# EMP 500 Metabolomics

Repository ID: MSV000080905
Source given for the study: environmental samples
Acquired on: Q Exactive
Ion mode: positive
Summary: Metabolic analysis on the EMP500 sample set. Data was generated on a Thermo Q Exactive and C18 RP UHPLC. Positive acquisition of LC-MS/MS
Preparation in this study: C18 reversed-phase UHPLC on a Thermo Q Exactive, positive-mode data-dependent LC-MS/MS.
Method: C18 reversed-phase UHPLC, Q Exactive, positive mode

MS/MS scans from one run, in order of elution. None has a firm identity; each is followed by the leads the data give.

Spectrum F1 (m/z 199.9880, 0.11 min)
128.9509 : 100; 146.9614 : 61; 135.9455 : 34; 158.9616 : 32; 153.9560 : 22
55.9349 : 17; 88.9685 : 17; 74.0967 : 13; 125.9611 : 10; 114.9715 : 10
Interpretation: Likely inorganic or metal-containing ion. Estimated probability 0.80.

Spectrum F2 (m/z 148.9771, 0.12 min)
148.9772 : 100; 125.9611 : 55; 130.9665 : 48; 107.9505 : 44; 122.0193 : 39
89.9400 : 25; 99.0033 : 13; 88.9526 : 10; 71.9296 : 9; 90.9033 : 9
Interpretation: Likely inorganic or metal-containing ion. Estimated probability 0.80.

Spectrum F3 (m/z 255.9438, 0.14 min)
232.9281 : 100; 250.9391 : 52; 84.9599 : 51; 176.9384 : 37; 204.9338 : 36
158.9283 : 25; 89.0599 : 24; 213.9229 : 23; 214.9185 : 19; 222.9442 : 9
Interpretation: Likely inorganic or metal-containing ion. Estimated probability 0.80.

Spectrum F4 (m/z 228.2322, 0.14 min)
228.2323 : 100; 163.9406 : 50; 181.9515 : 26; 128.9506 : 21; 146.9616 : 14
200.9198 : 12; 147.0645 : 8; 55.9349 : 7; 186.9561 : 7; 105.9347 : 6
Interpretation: Likely inorganic or metal-containing ion. Estimated probability 0.80.

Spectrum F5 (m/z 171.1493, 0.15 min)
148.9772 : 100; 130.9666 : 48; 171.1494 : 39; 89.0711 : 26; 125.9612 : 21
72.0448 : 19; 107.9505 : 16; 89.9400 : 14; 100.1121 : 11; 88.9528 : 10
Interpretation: Ion formula probably C9H19N2O+. Much of the strong signal is not assigned to this ion.

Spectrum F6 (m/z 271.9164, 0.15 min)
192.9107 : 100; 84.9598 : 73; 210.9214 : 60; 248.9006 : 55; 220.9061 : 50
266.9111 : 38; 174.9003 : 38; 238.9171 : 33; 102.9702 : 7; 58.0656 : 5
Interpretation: Likely inorganic or metal-containing ion. Estimated probability 0.80.

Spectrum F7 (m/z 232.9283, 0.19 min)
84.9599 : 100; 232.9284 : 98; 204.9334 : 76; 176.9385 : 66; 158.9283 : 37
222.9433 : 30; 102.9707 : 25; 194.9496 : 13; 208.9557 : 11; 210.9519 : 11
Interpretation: Likely inorganic or metal-containing ion. Estimated probability 0.80.

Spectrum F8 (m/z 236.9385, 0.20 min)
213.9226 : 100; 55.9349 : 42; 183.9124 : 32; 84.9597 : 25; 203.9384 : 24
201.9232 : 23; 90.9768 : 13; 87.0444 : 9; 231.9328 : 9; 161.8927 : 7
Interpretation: Likely inorganic or metal-containing ion. Estimated probability 0.80.

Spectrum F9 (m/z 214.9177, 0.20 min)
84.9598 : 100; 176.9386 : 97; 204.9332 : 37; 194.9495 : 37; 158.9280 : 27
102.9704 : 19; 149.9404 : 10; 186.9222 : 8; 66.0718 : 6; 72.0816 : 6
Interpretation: Likely inorganic or metal-containing ion. Estimated probability 0.80.

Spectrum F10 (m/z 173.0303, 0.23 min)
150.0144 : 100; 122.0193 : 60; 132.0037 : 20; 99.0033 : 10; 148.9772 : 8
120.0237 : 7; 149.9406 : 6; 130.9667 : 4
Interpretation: Likely inorganic or metal-containing ion. This scan alone may not settle the call. Estimated probability 0.78.

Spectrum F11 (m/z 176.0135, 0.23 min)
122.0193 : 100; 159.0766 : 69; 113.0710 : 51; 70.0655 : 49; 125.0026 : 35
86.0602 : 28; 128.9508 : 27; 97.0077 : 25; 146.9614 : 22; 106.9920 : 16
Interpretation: Formula: undetermined. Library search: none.

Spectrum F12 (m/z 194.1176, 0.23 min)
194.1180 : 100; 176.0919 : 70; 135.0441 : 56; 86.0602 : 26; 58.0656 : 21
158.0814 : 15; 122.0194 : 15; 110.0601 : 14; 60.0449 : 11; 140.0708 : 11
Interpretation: Likely formula C11H15NO2 ([M+H]+, ion C11H16NO2+). Estimated probability 0.89.
Peak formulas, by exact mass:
- 58.0656 C3H8N+
- 60.0449 C2H6NO+
- 86.0602 C4H8NO+
- 110.0601 C6H8NO+ loss of C5H8O
- 135.0441 C8H7O2+ loss of C3H9N
- 140.0708 C7H10NO2+ loss of C4H6
- 194.1180 precursor

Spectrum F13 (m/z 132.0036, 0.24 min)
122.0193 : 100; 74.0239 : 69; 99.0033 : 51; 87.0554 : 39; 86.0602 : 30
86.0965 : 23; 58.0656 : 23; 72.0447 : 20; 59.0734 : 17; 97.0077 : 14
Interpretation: Formula: undetermined. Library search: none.

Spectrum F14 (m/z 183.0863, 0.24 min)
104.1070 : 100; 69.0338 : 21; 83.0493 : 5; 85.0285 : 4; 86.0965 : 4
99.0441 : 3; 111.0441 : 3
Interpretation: Likely Mannitol, OCC(O)C(O)C(O)C(O)CO or a close isomer (C6H14O6, [M+H]+). Much of the strong signal is not assigned to this ion.

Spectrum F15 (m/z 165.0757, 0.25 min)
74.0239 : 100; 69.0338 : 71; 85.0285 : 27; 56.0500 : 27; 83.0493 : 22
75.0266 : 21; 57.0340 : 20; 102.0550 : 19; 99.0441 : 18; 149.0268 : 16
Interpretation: Likely formula C6H12O5 ([M+H]+, ion C6H13O5+).

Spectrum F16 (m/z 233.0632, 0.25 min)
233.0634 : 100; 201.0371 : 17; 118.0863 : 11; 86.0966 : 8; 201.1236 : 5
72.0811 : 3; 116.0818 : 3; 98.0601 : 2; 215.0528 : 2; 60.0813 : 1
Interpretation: Neutral losses: H2O to 215.0528, CH4O to 201.0371. Low-mass fragments fit 98.0601 C5H8NO+. Formula: undetermined. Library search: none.

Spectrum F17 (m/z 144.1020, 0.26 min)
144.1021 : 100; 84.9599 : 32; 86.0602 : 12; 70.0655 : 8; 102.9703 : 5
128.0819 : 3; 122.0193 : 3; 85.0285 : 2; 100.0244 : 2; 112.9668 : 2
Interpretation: The ion is C7H14NO2+. This scan alone may not settle the call.

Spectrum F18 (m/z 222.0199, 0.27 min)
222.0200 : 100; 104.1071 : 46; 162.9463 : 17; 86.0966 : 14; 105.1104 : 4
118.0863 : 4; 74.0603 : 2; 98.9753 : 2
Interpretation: Ion formula probably C5H13KNO4S+. Another ion of the same compound would help confirm this.

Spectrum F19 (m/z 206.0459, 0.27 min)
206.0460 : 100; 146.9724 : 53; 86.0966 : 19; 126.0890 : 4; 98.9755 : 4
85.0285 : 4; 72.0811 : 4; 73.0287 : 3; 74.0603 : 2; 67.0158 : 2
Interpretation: Likely choline sulfate, C[N+](C)(C)CCOS(=O)(=O)[O-] (C5H13NO4S, [M+Na]+). Class: Organic sulfuric acids and derivatives. Estimated probability 0.77.
Peak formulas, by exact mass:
- 72.0811 C4H10N+
- 73.0287 C3H5O2+
- 85.0285 C4H5O2+
- 86.0966 C5H12N+
- 98.9755 H3O4S+
- 126.0890 C5H13NNaO+ (*OCC[N+](C)(C)C)
- 146.9724 C2H4NaO4S+ loss of C3H9N
- 206.0460 precursor
Candidates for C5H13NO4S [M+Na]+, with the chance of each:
- choline sulfate, C[N+](C)(C)CCOS(=O)(=O)[O-], p=0.77
- not listed, p=0.23

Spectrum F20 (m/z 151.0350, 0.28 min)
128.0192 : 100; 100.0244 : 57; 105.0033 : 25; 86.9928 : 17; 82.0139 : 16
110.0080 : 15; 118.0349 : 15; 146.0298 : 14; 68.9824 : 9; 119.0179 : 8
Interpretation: Reads as magnesium adduct ion (MgC5H7N2O2+). Estimated probability 0.79.

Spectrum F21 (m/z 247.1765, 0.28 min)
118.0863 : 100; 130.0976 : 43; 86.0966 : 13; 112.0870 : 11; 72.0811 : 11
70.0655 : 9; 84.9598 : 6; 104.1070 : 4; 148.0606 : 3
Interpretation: Low-mass fragments fit 118.0863 C5H12NO2+, 112.0870 C5H10N3+, 86.0966 C5H12N+, 72.0811 C4H10N+, 70.0655 C4H8N+. Tentative formulas, best first: C10H23N4O3+ (score 0.29, explains 61%). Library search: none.

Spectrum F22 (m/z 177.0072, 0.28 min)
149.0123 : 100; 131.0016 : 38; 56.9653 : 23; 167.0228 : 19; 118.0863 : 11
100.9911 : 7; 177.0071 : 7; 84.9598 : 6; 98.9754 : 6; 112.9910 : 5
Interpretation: Reads as calcium adduct ion (CaC4H9O5+). Estimated probability 0.97.

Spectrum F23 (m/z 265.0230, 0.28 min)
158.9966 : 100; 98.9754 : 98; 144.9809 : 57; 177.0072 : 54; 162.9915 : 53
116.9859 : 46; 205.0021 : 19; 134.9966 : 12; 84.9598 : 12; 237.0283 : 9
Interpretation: Reads as calcium adduct ion (CaC7H13O8+). Estimated probability 0.92.

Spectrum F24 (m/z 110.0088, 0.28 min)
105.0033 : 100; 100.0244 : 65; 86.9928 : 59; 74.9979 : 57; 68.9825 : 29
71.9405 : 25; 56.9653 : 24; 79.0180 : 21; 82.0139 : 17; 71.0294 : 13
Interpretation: Reads as magnesium adduct ion (MgC3H4NO2+). Estimated probability 0.82.

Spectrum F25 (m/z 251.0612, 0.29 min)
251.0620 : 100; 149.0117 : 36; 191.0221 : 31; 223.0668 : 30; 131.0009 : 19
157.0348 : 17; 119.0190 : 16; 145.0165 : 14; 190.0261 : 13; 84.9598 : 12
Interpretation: Neutral losses: CO to 223.0668, C5H8O4 to 119.0190. Formula: undetermined. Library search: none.

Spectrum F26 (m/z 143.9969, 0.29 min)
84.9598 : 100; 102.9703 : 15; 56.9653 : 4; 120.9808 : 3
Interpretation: Reads as calcium adduct ion (CaC4H5N2Na+). Estimated probability 0.80.

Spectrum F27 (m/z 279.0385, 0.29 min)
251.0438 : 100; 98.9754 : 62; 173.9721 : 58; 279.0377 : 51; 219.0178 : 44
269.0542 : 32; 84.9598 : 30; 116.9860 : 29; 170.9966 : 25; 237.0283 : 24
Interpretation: Reads as calcium adduct ion (CaC8H15O8+). Estimated probability 0.87.

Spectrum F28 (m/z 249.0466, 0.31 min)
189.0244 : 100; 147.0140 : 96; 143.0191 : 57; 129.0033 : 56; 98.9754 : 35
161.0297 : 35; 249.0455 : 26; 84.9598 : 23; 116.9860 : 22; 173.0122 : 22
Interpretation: Formula: undetermined. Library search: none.

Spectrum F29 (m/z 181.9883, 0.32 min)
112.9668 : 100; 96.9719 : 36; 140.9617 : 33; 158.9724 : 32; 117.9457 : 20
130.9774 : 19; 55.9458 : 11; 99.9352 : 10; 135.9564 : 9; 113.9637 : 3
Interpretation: Likely inorganic or metal-containing ion. Estimated probability 0.80.

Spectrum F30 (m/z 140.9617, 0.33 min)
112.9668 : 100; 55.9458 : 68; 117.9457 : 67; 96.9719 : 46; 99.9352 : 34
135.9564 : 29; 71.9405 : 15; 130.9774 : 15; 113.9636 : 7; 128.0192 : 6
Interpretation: Likely inorganic or metal-containing ion. Estimated probability 0.80.

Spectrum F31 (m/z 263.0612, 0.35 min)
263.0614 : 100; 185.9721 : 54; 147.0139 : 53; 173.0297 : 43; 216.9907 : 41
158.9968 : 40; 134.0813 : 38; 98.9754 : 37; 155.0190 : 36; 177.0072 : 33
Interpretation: Formula: undetermined. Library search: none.

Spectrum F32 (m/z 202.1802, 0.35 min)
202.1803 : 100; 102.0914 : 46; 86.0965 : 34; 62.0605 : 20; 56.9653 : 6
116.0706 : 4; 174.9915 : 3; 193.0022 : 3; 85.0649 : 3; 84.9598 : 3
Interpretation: Likely 4-Hydroxy-1-(2-hydroxyethyl)-2,2,6,6-tetramethylpiperidine, CC1(C)CC(O)CC(C)(C)N1CCO (C11H23NO2, [M+H]+). Estimated probability 0.76.
Peak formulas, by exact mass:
- 62.0605 C2H8NO+
- 85.0649 C5H9O+
- 86.0965 C5H12N+
- 102.0914 C5H12NO+
- 116.0706 C5H10NO2+ loss of C6H14
- 202.1803 precursor
Candidates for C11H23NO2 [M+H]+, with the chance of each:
- 4-Hydroxy-1-(2-hydroxyethyl)-2,2,6,6-tetramethylpiperidine, CC1(C)CC(O)CC(C)(C)N1CCO, p=0.76
- 1-(methoxymethyl)-2,2,6,6-tetramethylpiperidin-4-ol, COCN1C(C)(C)CC(O)CC1(C)C, p=0.04
- 1-(2-hydroxyethyl)-2,2,5,6-tetramethylpiperidin-4-ol, CC1C(O)CC(C)(C)N(CCO)C1C, p=0.04
- 2,2-diethyl-6,6-dimethyl-1-oxidopiperidin-1-ium-4-ol, CCC1(CC)CC(O)CC(C)(C)[NH+]1[O-], p=0.03
- not listed, p=0.13

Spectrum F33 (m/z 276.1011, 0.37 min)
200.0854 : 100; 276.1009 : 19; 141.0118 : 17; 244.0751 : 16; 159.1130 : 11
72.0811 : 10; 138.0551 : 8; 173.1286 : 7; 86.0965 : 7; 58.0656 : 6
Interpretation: Neutral losses: CH4O to 244.0751. Tentative formulas, best first: C10H18N3O4S+ (score 0.56, explains 86%). If right, neutral C10H17N3O4S, [M+H]+. Assuming C10H18N3O4S+: main product ions: 244.0751 C9H14N3O3S+, 200.0854 C8H14N3OS+, 141.0118 C5H5N2OS+, 138.0551 C7H8NO2+, 86.0965 C5H12N+, 72.0811 C4H10N+, 58.0656 C3H8N+. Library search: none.

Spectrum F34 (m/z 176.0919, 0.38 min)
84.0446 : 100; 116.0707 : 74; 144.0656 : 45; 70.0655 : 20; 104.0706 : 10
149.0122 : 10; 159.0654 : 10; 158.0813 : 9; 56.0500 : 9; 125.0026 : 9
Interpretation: Tentatively dimethyl 2-aminopentanedioate, COC(=O)CCC(N)C(=O)OC (C7H13NO4, [M+H]+). Class: Carboxylic acids and derivatives. Estimated probability 0.67.
Peak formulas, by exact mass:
- 56.0500 C3H6N+
- 70.0655 C4H8N+
- 84.0446 C4H6NO+ loss of C3H8O3
- 104.0706 C4H10NO2+ loss of C3H4O2
- 116.0707 C5H10NO2+ loss of C2H4O2
- 144.0656 C6H10NO3+ loss of CH4O
- 158.0813 C7H12NO3+ loss of H2O
- 159.0654 C7H11O4+ loss of NH3
Candidates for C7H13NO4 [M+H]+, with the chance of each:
- dimethyl 2-aminopentanedioate, COC(=O)CCC(N)C(=O)OC, p=0.67
- not listed, p=0.33
